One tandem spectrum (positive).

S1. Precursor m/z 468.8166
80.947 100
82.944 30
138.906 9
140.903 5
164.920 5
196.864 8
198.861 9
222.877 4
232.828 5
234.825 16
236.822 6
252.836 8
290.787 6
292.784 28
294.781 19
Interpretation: Reads as inorganic or metal-containing ion. Retention time: 0.6 min.

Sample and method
Source given for the study: environmental samples
Acquired on: LTQ Orbitrap Elite
Material: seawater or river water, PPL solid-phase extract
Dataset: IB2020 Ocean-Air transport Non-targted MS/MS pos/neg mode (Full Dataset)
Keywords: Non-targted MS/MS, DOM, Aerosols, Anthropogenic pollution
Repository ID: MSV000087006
